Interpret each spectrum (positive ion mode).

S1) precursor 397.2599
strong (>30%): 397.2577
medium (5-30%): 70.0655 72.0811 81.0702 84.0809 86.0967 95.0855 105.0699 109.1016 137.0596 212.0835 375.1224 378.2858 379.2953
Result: Small ions: 109.1016 C8H13+, 105.0699 C8H9+, 95.0855 C7H11+, 86.0967 C5H12N+, 84.0809 C5H10N+, 81.0702 C6H9+, 72.0811 C4H10N+, 70.0655 C4H8N+. Elutes at 2.9 min.

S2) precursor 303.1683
strong (>30%): 180.1019 [C10H14NO2+]
medium (5-30%): 124.0757 [C7H10NO+] 181.1053
weak (<5%): 81.0701 95.0491 96.0809 120.0804 125.0793 138.0914 303.1691 [C17H23N2O3+ precursor]
Result: Ion formula probably C17H23N2O3+. Possibly formed in the source. (p = 0.53). Elutes at 3.0 min.

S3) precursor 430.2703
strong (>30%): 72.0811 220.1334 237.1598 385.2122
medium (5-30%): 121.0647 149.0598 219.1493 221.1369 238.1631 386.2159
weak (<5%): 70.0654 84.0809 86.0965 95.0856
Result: Formula candidates: C24H36N3O4+ (89% of fragment height). Neutral losses: C2H7N to 385.2122. Small ions: 72.0811 C4H10N+. Elutes at 3.0 min.

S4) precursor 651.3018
strong (>30%): 536.2352 537.2386
medium (5-30%): 72.0811 [C4H10N+] 86.0964 [C5H12N+] 137.0597 [C8H9O2+] 161.0597 [C10H9O2+] 167.0702 [C9H11O3+] 193.0852 [C11H13O3+] 231.0646 [C13H11O4+] 250.1436 [C14H20NO3+] 267.1701 [C14H23N2O3+] 518.2255
weak (<5%): 268.1729 500.2144
Result: C34H43N4O9+; most likely C34H42N4O9 as [M+H]+. No structure assigned. A better scan would help confirm this. (p = 0.78). Elutes at 3.0 min.
Possible structures for C34H42N4O9 [M+H]+ (probability): COC(=O)C1C(=O)c2c([nH]c(CC3NC(=O)C(C)=C3CCO)c2C)C1c1[nH]c(CC2NC(=O)C(CCO)=C2C)c(C)c1CCC(=O)O (in silico) 0.12; not listed 0.88

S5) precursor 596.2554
strong (>30%): 126.0219 [C2H8NO3S+] 209.1324 [C16H17+] 319.2415 [C24H31+] 337.2522 [C24H33O+] 462.2670 [C22H40NO9+] 463.2703
medium (5-30%): 159.1169 [C12H15+] 199.1479 [C15H19+] 208.0638 [C7H14NO4S+] 213.1636 [C16H21+] 227.1433 [C16H19O+] 227.1786 [C17H23+] 338.2554 480.2778 [C22H42NO10+]
Result: [M+H]+ of C26H45NO10S2; a weak lead is 3-Sulfocholyltaurine, CC(CCC(=O)NCCS(=O)(=O)O)C1CCC2C3C(O)CC4CC(OS(=O)(=O)O)CCC4(C)C3CC(O)C12C or something close to it. Class: Steroids and steroid derivatives. (p = 0.52). Elutes at 3.0 min.
Possible structures for C26H45NO10S2 [M+H]+ (probability): 3-Sulfocholyltaurine, CC(CCC(=O)NCCS(=O)(=O)O)C1CCC2C3C(O)CC4CC(OS(=O)(=O)O)CCC4(C)C3CC(O)C12C 0.40; CC(CCC(=O)NCCS(=O)(=O)O)C1CCC2C3C(OS(=O)(=O)O)CC4CC(O)CCC4(C)C3CC(O)C12C 0.13; CC(CCC(=O)NCCS(=O)(=O)O)C1CCC2C3C(OS(=O)(=O)O)C(O)C4CC(O)CCC4(C)C3CCC12C 0.06; not listed 0.41

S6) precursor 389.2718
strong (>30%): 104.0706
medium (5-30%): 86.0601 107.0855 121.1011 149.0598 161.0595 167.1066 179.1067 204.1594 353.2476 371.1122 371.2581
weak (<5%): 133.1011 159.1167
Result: Small ions: 107.0855 C8H11+, 104.0706 C4H10NO2+, 86.0601 C4H8NO+. Elutes at 3.2 min.

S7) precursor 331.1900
strong (>30%): 211.1117 [C15H15O+] 267.1739 [C19H23O+] 285.1842 [C19H25O2+] 331.1897 [C20H27O4+ precursor]
medium (5-30%): 81.0700 [C6H9+] 95.0854 [C7H11+] 107.0855 [C8H11+] 173.0960 [C12H13O+] 187.1119 [C13H15O+] 209.1326 [C16H17+] 249.1637 [C19H21+] 268.1772 286.1883 313.1790 [C20H25O3+]
Result: [M+H]+ of C20H26O4; a weak lead is 15-Hydroxy-7-oxodehydroabietic acid, CC(C)(O)c1ccc2c(c1)C(=O)CC1C(C)(C(=O)O)CCCC21C or something close to it. (p = 0.66). Elutes at 3.2 min.
Possible structures for C20H26O4 [M+H]+ (probability): 15-Hydroxy-7-oxodehydroabietic acid, CC(C)(O)c1ccc2c(c1)C(=O)CC1C(C)(C(=O)O)CCCC21C 0.24; C=C(CO)c1ccc2c(c1)C(O)CC1C(C)(C(=O)O)CCCC21C 0.12; not listed 0.64

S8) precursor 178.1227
strong (>30%): 119.0491 [C8H7O+] 178.1225 [C11H16NO+ precursor]
medium (5-30%): 58.0655 [C3H8N+] 91.0542 [C7H7+] 117.0334 145.0283
weak (<5%): 59.0733 89.0383 92.0575 120.0524 133.1008 146.0316 147.0439 149.0597
Result: C11H16NO+; most likely C11H16NO as [M]+. No structure assigned. A better scan would help confirm this. (p = 0.77). Elutes at 3.4 min.
Possible structures for C11H16NO [M]+ (probability): (3-formylphenyl)methyl-trimethylazanium, C[N+](C)(C)Cc1cccc(C=O)c1 0.23; trimethyl(phenacyl)azanium, C[N+](C)(C)CC(=O)c1ccccc1 0.13; (2-formylphenyl)methyl-trimethylazanium, C[N+](C)(C)Cc1ccccc1C=O 0.08; (4-formylphenyl)methyl-trimethylazanium, C[N+](C)(C)Cc1ccc(C=O)cc1 0.03; not listed 0.53

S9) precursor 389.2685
strong (>30%): 353.2475 [C24H33O2+] 354.2500 371.2579 [C24H35O3+]
medium (5-30%): 81.0681 95.0835 109.0990 121.0989 145.0987 157.0988 159.1144 197.1325 [C15H17+] 211.1481 [C16H19+] 335.2365 [C24H31O+] 372.2610
Result: Ion formula probably C24H37O4+. A better scan would help confirm this. (p = 0.89). Elutes at 3.4 min.

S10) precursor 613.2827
strong (>30%): 126.0219 [C2H8NO3S+] 337.2521 462.2670 [C22H40NO9+] 463.2700 480.2773 [C22H42NO10+]
medium (5-30%): 199.1481 [C15H19+] 208.0634 [C7H14NO4S+] 209.1324 213.1637 [C16H21+] 227.1432 [C16H19O+] 319.2413 338.2554 481.2816 498.2888 [C23H48NO6S2+]
Result: [M+NH4]+ of C26H45NO10S2; a weak lead is 3-Sulfocholyltaurine, CC(CCC(=O)NCCS(=O)(=O)O)C1CCC2C3C(O)CC4CC(OS(=O)(=O)O)CCC4(C)C3CC(O)C12C or something close to it. (p = 0.52). Elutes at 3.4 min.
Possible structures for C26H45NO10S2 [M+NH4]+ (probability): 3-Sulfocholyltaurine, CC(CCC(=O)NCCS(=O)(=O)O)C1CCC2C3C(O)CC4CC(OS(=O)(=O)O)CCC4(C)C3CC(O)C12C 0.28; CC(CCC(=O)NCCS(=O)(=O)O)C1CCC2C3C(OS(=O)(=O)O)CC4CC(O)CCC4(C)C3CC(O)C12C 0.14; CC(CCC(=O)NCCS(=O)(=O)O)C1CCC2C3C(O)CC4CC(O)CCC4(C)C3CC(OS(=O)(=O)O)C12C (in silico) 0.03; not listed 0.55

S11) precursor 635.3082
strong (>30%): 124.0757 [C7H10NO+] 166.0862 [C9H12NO2+] 297.1223 [C17H17N2O3+] 337.1179 [C19H17N2O4+] 338.1240 [C16H20NO7+] 339.1335 [C19H19N2O4+] 478.1970 [C26H28N3O6+] 603.2809 [C33H39N4O7+]
medium (5-30%): 86.0966 [C5H12N+] 137.0594 [C8H9O2+] 340.1368 462.2007 [C26H28N3O5+] 479.2032 604.2822
Result: C34H43N4O8+; most likely C34H42N4O8 as [M+H]+. No structure assigned. (p = 0.87). Elutes at 3.5 min.
Possible structures for C34H42N4O8 [M+H]+ (probability): CCC1=C(C)C(Cc2[nH]c(C3c4[nH]c(CC5NC(=O)C(C)=C5CCO)c(C)c4C(=O)C3C(=O)OC)c(CCC(=O)O)c2C)NC1=O (in silico) 0.12; not listed 0.88

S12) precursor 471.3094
strong (>30%): 95.0855 [C7H11+] 107.0855 [C8H11+] 119.0855 [C9H11+] 133.1011 [C10H13+] 145.1012 [C11H13+] 157.1013 [C12H13+] 159.1168 [C12H15+] 161.1325 [C12H17+] 173.1325 [C13H17+]
medium (5-30%): 105.0699 [C8H9+] 121.1012 147.1168 [C11H15+] 171.1168 [C13H15+] 429.2609 [C26H37O5+]
Result: C29H43O5+; most likely C29H42O5 as [M+H]+. No structure assigned. (p = 0.86). Elutes at 3.6 min.

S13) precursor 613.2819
strong (>30%): 126.0220 [C2H8NO3S+] 137.0596 [C8H9O2+] 180.1019 [C10H14NO2+] 337.2524 462.2671 [C22H40NO9+] 480.2769
medium (5-30%): 181.1054 208.0641 [C7H14NO4S+] 209.1329 227.1437 [C16H19O+] 319.2423 387.1438 [C13H27N2O9S+] 463.2706 498.2894 [C23H48NO6S2+]
Result: [M+NH4]+ of C26H45NO10S2; a weak lead is 3-Sulfocholyltaurine, CC(CCC(=O)NCCS(=O)(=O)O)C1CCC2C3C(O)CC4CC(OS(=O)(=O)O)CCC4(C)C3CC(O)C12C or something close to it. Class: Steroids and steroid derivatives. (p = 0.51). Elutes at 3.6 min.
Possible structures for C26H45NO10S2 [M+NH4]+ (probability): 3-Sulfocholyltaurine, CC(CCC(=O)NCCS(=O)(=O)O)C1CCC2C3C(O)CC4CC(OS(=O)(=O)O)CCC4(C)C3CC(O)C12C 0.13; CC(CCC(=O)NCCS(=O)(=O)O)C1CCC2C3C(OS(=O)(=O)O)CC4CC(O)CCC4(C)C3CC(O)C12C 0.06; CC(CCC(=O)NCCS(=O)(=O)O)C1CCC2C3C(OS(=O)(=O)O)C(O)C4CC(O)CCC4(C)C3CCC12C 0.04; not listed 0.77

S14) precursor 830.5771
strong (>30%): 351.2321 [C24H31O2+] 355.2633 [C24H35O2+] 369.2425 [C24H33O3+] 373.2738 [C24H37O3+] 387.2529 [C24H35O4+] 405.2636 [C24H37O5+] 427.2453 [C26H35O5+]
medium (5-30%): 323.2368 [C23H31O+] 352.2343 353.2433 371.2581 [C24H35O3+] 374.2767 388.2563 425.2485 [C30H33O2+]
Result: Ion formula probably C48H80NO10+. (p = 0.64). Elutes at 3.8 min.

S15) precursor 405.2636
strong (>30%): 351.2306 [C24H31O2+] 369.2418 [C24H33O3+] 387.2531 [C24H35O4+]
medium (5-30%): 81.0700 [C6H9+] 93.0700 [C7H9+] 95.0855 [C7H11+] 107.0855 [C8H11+] 109.1010 [C8H13+] 145.1009 [C11H13+] 147.1167 [C11H15+] 159.1169 [C12H15+] 243.1373 [C16H19O2+] 333.2215 [C24H29O+] 388.2549
Result: C24H37O5+; most likely C24H36O5 as [M+H]+. No structure assigned. (p = 0.80). Elutes at 3.9 min.
Possible structures for C24H36O5 [M+H]+ (probability): 12alpha-hydroxy-3,7-diketocholanic acid, CC(CCC(=O)O)C1CCC2C3C(=O)CC4CC(=O)CCC4(C)C3CC(O)C12C 0.15; 3alpha,12alpha-Dihydroxy-6-oxo-5beta-chol-7-en-24-oic Acid, CC(CCC(=O)O)C1CCC2C3=CC(=O)C4CC(O)CCC4(C)C3CC(O)C21C 0.09; 6,7-diketolithocholic acid, CC(CCC(=O)O)C1CCC2C3C(=O)C(=O)C4CC(O)CCC4(C)C3CCC12C 0.04; 3alpha-Hydroxy-1,7-dioxo-5beta-cholan-24-oic Acid, CC(CCC(=O)O)C1CCC2C3C(=O)CC4CC(O)CC(=O)C4(C)C3CCC12C 0.04; 2beta,3beta-Dihydroxy-6-oxo-5alpha-chol-7-en-24-oic acid, CC(CCC(=O)O)C1CCC2C3=CC(=O)C4CC(O)C(O)CC4(C)C3CCC21C 0.03; not listed 0.65

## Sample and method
Species: Mus musculus
Instrument: Q Exactive
Preparation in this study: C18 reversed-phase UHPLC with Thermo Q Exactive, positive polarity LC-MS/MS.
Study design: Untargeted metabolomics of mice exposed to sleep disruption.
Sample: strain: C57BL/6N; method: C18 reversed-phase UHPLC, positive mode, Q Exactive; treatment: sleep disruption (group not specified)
Study: ONR MouseStudy
Tags: Sleep disruption
MassIVE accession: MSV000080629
